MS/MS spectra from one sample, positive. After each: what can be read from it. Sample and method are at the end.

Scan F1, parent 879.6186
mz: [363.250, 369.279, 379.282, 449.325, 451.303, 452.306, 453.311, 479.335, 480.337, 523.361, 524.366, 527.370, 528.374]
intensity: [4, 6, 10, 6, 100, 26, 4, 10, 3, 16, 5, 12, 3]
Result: [2M+Na]+ of C24H44O6; a weak lead is Triheptanoin, CCCCCCC(=O)OCC(COC(=O)CCCCCC)OC(=O)CCCCCC or something close to it. This ion alone may not settle the call. Retention time: 326 s.
Peak assignments: 363.250: C20H36NaO4+ | 369.279: C25H37O2+ | 449.325: C27H45O5+ | 527.370: C31H52NaO5+

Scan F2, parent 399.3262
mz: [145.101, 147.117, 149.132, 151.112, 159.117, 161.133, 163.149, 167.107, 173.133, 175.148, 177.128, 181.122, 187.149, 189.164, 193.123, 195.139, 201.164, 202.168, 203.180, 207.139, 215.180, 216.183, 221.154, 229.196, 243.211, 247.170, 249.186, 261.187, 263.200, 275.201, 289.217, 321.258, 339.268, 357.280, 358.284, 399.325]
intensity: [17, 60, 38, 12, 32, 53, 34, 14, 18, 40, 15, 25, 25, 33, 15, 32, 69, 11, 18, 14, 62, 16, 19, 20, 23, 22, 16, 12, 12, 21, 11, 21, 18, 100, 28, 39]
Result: Best ion formula, uncertain: C27H43O2+. Class: Steroids and steroid derivatives. Retention time: 328 s.
Ranked candidates for C27H46O4 [M+H-2H2O]+: CC(C)OC(=O)CCC(C)C1CCC2C3C(O)CC4CC(O)CCC4(C)C3CCC12C, p=8% | CC(C)OC(=O)CCC(C)C1CCC2C3CC(O)C4CC(O)CCC4(C)C3CCC12C (in silico), p=6% | CC(C)OC1CC2CC(O)CCC2(C)C2CCC3(C)C(C(C)CCC(=O)O)CCC3C12, p=5% | CC(C)OC1CCC2(C)C(C1)CC(O)C1C2CCC2(C)C(C(C)CCC(=O)O)CCC12, p=4% | not listed, p=77%
Peak assignments: 145.101: C11H13+ | 147.117: C11H15+ | 149.132: C11H17+ | 151.112: C10H15O+ | 159.117: C12H15+ | 161.133: C12H17+ | 163.149: C12H19+ | 167.107: C10H15O2+ | 173.133: C13H17+ | 175.148: C13H19+ | 177.128: C12H17O+ | 181.122: C11H17O2+ | 187.149: C14H19+ | 189.164: C14H21+ | 201.164: C15H21+ | 203.180: C15H23+ | 221.154: C14H21O2+ | 243.211: C18H27+ | 247.170: C16H23O2+ | 263.200: C17H27O2+ | 275.201: C18H27O2+ | 321.258: C24H33+ | 339.268: C24H35O+ | 399.325: C27H43O2+ (precursor)

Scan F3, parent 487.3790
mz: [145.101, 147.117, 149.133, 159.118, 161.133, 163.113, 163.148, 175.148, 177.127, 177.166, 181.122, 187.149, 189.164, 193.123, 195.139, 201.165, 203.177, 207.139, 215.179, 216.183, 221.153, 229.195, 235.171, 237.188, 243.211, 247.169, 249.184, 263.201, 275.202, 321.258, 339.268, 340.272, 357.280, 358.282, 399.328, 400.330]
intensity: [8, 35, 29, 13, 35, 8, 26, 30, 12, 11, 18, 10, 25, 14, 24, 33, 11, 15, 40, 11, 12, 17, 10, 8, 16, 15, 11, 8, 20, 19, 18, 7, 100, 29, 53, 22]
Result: Best ion formula, uncertain: C31H51O4+. Retention time: 329 s.

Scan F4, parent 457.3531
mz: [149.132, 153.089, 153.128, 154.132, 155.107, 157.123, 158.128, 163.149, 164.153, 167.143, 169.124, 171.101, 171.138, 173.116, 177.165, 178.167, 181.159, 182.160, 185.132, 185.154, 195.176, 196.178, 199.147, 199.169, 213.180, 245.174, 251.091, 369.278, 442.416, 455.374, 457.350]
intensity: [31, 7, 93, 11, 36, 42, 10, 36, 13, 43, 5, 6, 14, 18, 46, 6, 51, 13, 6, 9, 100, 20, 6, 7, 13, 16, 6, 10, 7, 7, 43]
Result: Ion C26H49O6+, likely [M+H]+ of C26H48O6; structure open. Class: Fatty Acyls. Retention time: 330 s.
Peak assignments: 149.132: C11H17+ | 153.128: C10H17O+ | 155.107: C9H15O2+ | 157.123: C9H17O2+ | 167.143: C11H19O+ | 171.101: C9H15O3+ | 171.138: C10H19O2+ | 173.116: C9H17O3+ | 181.159: C12H21O+ | 185.132: C14H17+ | 185.154: C11H21O2+ | 199.147: C15H19+ | 199.169: C12H23O2+ | 245.174: C13H25O4+ | 369.278: C25H37O2+ | 457.350: C26H49O6+ (precursor)

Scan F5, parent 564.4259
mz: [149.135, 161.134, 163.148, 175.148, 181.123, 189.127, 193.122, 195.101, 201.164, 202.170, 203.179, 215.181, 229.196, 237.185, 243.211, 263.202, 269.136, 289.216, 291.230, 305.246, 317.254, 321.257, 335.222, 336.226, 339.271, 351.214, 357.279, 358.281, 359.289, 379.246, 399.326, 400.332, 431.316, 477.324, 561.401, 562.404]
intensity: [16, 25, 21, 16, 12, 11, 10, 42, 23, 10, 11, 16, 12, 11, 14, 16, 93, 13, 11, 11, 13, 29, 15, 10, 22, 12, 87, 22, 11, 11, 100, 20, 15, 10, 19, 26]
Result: Best ion formula, uncertain: C33H58NO6+. Retention time: 331 s.
Peak assignments: 163.148: C12H19+ | 175.148: C13H19+ | 181.123: C11H17O2+ | 189.127: C13H17O+ | 193.122: C12H17O2+ | 195.101: C11H15O3+ | 201.164: C15H21+ | 203.179: C15H23+ | 237.185: C15H25O2+ | 243.211: C18H27+ | 289.216: C19H29O2+ | 305.246: C20H33O2+ | 335.222: C20H31O4+ | 357.279: C24H37O2+ | 379.246: C22H35O5+ | 399.326: C27H43O2+ | 431.316: C27H43O4+

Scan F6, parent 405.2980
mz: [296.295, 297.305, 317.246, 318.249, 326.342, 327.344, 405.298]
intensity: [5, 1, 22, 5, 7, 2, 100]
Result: Ion C23H42NaO4+, likely [M+Na]+ of C23H42O4; structure open. Retention time: 333 s.

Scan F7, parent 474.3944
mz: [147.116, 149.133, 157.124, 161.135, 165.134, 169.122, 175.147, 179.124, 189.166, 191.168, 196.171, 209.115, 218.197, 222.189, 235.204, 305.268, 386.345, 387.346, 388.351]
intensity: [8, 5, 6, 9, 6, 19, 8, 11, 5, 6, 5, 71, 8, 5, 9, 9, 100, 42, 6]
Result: The ion is C30H52NO3+. Retention time: 335 s.

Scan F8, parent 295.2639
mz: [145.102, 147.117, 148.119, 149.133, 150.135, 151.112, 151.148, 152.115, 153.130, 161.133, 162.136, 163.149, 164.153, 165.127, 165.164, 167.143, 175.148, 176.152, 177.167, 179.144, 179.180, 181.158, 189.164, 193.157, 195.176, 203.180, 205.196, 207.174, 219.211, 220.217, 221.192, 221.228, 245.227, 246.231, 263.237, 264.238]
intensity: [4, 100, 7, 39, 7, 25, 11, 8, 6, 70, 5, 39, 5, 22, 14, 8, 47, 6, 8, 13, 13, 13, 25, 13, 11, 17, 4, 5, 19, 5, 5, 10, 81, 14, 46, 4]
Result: Mass differences fit CH4O to 263.237. Fragments with one fitting formula: 167.143 C11H19O+, 151.148 C11H19+. Retention time: 336 s.

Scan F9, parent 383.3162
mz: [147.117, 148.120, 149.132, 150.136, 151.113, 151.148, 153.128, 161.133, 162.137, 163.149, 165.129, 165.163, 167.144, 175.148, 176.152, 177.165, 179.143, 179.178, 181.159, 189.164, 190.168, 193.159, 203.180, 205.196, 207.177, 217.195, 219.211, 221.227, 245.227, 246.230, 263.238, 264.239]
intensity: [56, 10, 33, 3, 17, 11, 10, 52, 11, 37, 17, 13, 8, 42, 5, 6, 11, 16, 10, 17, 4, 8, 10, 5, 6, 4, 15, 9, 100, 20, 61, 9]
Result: Ion C23H43O4+, likely [M+H]+ of C23H42O4; structure open. Class: Fatty Acyls. Retention time: 336 s.
Ranked candidates for C23H42O4 [M+H]+: CCCCCCC(CC=CCCCCCCCC(=O)OC)OC(=O)CCC (in silico), p=11% | 8-pentanoyloxyoctadec-9-enoic acid, CCCCCCCCC=CC(CCCCCCC(=O)O)OC(=O)CCCC, p=3% | not listed, p=86%
Peak assignments: 147.117: C11H15+ | 149.132: C11H17+ | 151.148: C11H19+ | 153.128: C10H17O+ | 161.133: C12H17+ | 163.149: C12H19+ | 165.163: C12H21+ | 175.148: C13H19+ | 179.143: C12H19O+ | 179.178: C13H23+ | 181.159: C12H21O+ | 189.164: C14H21+ | 193.159: C13H21O+ | 203.180: C15H23+ | 219.211: C16H27+ | 221.227: C16H29+

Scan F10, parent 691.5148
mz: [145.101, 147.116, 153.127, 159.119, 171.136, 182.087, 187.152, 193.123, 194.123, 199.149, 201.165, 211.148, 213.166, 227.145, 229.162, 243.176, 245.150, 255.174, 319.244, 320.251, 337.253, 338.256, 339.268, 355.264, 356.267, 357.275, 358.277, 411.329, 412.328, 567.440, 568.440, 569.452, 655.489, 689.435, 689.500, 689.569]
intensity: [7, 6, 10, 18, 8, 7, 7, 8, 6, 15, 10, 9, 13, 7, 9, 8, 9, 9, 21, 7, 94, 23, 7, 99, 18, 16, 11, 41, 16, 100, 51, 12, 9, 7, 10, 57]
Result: The ion is C41H71O8+. A better scan would help confirm this. Retention time: 337 s.

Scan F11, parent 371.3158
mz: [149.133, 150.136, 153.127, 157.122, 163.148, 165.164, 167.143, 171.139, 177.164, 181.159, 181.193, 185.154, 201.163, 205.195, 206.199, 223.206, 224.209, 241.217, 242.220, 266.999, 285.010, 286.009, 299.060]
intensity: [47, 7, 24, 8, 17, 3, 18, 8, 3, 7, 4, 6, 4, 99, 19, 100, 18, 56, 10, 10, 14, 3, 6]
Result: Ion C22H43O4+, likely [M+H]+ of C22H42O4; structure open. Retention time: 339 s.
Ranked candidates for C22H42O4 [M+H]+: 3-hexanoyloxyhexadecanoic acid, CCCCCCCCCCCCCC(CC(=O)O)OC(=O)CCCCC, p=6% | CCCCCCCCCCCCC(CC(=O)O)OC(=O)CCCCCC (in silico), p=5% | 8-heptanoyloxypentadecanoic acid, CCCCCCCC(CCCCCCC(=O)O)OC(=O)CCCCCC, p=4% | not listed, p=85%
Peak assignments: 149.133: C11H17+ | 153.127: C10H17O+ | 157.122: C9H17O2+ | 163.148: C12H19+ | 167.143: C11H19O+ | 181.159: C12H21O+ | 185.154: C11H21O2+ | 201.163: C15H21+ | 223.206: C15H27O+ | 241.217: C15H29O2+

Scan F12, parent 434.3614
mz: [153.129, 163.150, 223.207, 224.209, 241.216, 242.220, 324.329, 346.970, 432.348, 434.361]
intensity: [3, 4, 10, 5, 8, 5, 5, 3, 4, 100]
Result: Best ion formula, uncertain: C25H49NNaO3+. This ion alone may not settle the call. Retention time: 340 s.

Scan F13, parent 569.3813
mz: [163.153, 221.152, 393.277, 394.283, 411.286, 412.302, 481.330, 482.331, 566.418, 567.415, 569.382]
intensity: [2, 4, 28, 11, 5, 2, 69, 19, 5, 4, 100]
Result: Best ion formula, uncertain: C33H54NaO6+. Retention time: 342 s.
Peak assignments: 221.152: C14H21O2+ | 393.277: C25H38NaO2+ | 411.286: C25H40NaO3+ | 569.382: C33H54NaO6+ (precursor)

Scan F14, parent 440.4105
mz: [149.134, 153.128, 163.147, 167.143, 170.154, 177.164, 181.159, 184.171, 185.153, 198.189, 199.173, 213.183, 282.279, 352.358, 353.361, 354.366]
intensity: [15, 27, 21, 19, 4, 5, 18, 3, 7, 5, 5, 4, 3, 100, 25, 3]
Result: Best ion formula, uncertain: C27H54NO3+. Retention time: 343 s.
Peak assignments: 153.128: C10H17O+ | 163.147: C12H19+ | 167.143: C11H19O+ | 170.154: C10H20NO+ | 177.164: C13H21+ | 185.153: C11H21O2+ | 352.358: C23H46NO+

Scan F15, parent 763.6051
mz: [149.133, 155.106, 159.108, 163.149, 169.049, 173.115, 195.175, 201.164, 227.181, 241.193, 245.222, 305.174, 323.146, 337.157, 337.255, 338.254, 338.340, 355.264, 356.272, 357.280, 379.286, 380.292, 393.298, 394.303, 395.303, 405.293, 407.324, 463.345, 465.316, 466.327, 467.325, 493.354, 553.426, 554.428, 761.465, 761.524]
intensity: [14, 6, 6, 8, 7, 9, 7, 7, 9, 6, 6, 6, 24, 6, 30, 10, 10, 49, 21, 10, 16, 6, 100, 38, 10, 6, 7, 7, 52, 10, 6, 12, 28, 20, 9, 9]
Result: [2M+Na]+ of C22H42O4; a weak lead is 2-hydroxy myristic acid-C8:0, CCCCCCCCCCCC(CC(=O)O)OC(=O)CCCCCCC or something close to it. This ion alone may not settle the call. Retention time: 343 s.
Peak assignments: 149.133: C11H17+ | 155.106: C9H15O2+ | 163.149: C12H19+ | 169.049: C8H9O4+ | 195.175: C13H23O+ | 201.164: C15H21+ | 305.174: C18H25O4+ | 323.146: C15H24NaO6+ | 356.272: C24H36O2+• | 357.280: C24H37O2+ | 465.316: C25H46NaO6+

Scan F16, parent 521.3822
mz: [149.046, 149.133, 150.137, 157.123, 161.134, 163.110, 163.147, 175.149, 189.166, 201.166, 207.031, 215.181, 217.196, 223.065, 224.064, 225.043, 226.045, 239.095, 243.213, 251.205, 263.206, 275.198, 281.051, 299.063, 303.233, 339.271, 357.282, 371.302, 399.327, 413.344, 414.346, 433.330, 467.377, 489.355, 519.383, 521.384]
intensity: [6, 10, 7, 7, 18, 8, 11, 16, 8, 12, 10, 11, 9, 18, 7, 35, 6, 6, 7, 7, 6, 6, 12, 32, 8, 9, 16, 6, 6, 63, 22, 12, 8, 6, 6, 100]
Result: Fragments with one fitting formula: 163.147 C12H19+, 149.133 C11H17+. Retention time: 346 s.

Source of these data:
MS platform: maXis
Method: LC-MS/MS, maXis Q-ToF, positive mode
Material: synthetic acyl ester mixture with fatty acid C4:0
Run type: standard
Title: Synthetic mixtures of acyl esters
